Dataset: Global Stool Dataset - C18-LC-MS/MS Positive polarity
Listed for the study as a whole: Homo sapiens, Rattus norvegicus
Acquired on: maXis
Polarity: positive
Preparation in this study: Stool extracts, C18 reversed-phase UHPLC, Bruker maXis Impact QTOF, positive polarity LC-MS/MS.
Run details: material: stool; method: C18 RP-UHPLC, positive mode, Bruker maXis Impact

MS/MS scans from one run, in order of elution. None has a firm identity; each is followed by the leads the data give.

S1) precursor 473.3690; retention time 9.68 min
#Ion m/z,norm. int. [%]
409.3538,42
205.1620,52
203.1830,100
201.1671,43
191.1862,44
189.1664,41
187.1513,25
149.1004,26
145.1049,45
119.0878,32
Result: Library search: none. Formula: undetermined. Precursor loses CH2O2 + H2O to 409.3538.

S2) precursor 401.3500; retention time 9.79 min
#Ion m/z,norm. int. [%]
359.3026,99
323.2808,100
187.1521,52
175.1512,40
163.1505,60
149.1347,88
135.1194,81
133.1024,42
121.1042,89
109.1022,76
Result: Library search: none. Formula: undetermined. Precursor loses C3H6 to 359.3026. Low-mass fragments fit 109.1022 C8H13+.

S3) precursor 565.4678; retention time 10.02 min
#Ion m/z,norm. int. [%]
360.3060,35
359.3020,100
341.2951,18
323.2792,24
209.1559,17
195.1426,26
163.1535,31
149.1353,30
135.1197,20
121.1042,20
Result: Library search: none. Formula: undetermined.

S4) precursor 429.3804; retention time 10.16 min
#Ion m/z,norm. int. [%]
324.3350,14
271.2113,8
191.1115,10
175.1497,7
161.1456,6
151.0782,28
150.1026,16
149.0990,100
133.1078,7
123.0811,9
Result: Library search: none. Formula: undetermined. Low-mass fragments fit 123.0811 C8H11O+.

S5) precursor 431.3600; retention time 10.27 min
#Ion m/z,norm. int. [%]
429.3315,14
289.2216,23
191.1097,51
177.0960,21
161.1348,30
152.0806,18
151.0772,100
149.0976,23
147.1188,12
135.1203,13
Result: Tentative composition C27H47N2O2+. A better scan would help confirm this. Some main peaks are unassigned, so the spectrum may be mixed.

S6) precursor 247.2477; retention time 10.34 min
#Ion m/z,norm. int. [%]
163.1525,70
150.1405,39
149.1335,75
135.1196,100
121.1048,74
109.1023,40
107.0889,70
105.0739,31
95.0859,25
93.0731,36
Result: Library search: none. Formula: undetermined.

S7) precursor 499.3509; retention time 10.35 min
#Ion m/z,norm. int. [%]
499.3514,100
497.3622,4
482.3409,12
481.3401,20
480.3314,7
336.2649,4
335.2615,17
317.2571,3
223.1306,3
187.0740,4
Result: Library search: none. Formula: undetermined. Precursor loses H2O to 481.3401.

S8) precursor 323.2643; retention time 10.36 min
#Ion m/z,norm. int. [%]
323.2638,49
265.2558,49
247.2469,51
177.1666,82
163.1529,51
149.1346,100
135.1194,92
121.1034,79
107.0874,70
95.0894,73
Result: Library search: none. Formula: undetermined.

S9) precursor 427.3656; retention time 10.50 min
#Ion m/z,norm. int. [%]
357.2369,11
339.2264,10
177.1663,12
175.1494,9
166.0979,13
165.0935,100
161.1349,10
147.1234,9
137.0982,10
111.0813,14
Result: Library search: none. Formula: undetermined. Low-mass fragments fit 147.1234 C5H15N4O+, 111.0813 C7H11O+.

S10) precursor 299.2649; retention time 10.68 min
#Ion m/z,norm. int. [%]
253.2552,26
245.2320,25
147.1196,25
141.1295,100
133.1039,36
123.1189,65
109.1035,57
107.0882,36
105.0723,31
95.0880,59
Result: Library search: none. Formula: undetermined. Precursor loses 3 H2O to 245.2320.

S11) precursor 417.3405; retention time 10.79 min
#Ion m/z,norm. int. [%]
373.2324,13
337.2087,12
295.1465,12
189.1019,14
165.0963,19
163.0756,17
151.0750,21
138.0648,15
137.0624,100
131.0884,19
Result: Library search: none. Formula: undetermined.

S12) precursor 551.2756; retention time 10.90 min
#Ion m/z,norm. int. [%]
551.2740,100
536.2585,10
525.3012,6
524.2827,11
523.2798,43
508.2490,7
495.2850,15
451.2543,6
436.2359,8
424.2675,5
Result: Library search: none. Formula: undetermined. Precursor loses CO to 523.2798.

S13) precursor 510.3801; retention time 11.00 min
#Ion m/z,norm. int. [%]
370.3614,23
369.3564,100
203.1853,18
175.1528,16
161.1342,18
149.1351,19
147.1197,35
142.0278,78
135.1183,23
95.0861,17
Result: Tentative composition C29H52NO6+. A better scan would help confirm this.

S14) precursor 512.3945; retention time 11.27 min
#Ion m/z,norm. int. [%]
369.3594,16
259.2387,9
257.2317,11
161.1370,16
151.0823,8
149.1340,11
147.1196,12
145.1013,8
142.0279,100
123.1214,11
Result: Tentative composition C29H54NO6+.

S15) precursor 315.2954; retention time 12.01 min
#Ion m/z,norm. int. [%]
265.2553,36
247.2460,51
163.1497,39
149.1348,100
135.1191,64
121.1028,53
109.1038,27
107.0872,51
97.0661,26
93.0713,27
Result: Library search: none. Formula: undetermined.

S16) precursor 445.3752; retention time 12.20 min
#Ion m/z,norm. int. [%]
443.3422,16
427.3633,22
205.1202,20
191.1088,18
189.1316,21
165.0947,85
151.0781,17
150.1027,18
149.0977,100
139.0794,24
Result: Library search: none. Formula: undetermined. Precursor loses H2O to 427.3633.

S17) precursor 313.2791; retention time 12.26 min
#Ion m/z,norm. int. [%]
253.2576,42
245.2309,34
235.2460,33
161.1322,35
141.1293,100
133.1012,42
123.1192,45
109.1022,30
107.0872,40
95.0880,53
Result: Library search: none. Formula: undetermined. Precursor loses C2H4O2 to 253.2576. Low-mass fragments fit 109.1022 C8H13+.

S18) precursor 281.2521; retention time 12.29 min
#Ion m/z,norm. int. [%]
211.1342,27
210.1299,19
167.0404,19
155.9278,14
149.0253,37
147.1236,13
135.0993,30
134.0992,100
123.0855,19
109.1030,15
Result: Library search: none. Formula: undetermined.

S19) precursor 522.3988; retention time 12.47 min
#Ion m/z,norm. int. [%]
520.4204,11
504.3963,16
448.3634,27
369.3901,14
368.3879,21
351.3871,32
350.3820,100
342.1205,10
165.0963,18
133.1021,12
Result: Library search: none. Formula: undetermined. Low-mass fragments fit 133.1021 C10H13+.

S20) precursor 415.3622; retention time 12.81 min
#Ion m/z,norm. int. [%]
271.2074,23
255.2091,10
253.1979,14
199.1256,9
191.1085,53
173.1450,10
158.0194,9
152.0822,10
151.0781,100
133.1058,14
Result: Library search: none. Formula: undetermined.

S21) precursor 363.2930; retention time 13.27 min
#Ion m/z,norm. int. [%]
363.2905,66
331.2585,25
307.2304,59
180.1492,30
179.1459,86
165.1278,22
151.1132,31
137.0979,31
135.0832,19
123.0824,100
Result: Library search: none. Formula: undetermined. Precursor loses C4H8 to 307.2304.

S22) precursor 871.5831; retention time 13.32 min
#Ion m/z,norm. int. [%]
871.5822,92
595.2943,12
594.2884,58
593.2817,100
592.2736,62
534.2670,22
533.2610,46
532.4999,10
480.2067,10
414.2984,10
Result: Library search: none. Formula: undetermined.

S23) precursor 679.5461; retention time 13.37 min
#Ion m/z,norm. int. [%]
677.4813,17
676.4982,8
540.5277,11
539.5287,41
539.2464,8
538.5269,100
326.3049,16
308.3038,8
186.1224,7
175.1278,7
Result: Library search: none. Formula: undetermined. Precursor loses C2H8NO4P to 538.5269.

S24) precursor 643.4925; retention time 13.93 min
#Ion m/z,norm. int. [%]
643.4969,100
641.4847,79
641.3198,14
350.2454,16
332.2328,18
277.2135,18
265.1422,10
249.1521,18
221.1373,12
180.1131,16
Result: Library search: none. Formula: undetermined.

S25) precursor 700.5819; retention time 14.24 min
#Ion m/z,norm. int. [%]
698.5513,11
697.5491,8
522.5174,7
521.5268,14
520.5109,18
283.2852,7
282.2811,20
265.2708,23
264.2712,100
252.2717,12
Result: Tentative composition C44H78NO5+. This spectrum alone may not be enough to confirm it. Some main peaks are unassigned, so the spectrum may be mixed.

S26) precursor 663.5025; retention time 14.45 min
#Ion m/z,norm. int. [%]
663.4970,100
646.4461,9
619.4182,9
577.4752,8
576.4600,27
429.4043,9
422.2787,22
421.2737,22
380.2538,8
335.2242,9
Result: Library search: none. Formula: undetermined.

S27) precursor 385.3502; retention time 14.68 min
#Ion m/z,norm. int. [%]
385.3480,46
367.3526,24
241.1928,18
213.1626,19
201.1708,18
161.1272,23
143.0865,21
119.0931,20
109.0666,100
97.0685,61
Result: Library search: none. Formula: undetermined.

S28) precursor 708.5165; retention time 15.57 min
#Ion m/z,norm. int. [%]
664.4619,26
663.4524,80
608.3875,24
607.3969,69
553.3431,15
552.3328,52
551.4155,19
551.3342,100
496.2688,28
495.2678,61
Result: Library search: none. Tentative formulas, best first: C37H75NO9P+ (86% of fragment height).

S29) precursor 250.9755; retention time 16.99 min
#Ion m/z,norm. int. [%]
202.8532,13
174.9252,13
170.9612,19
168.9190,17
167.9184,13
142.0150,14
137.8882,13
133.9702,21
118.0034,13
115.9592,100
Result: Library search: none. Formula: undetermined.
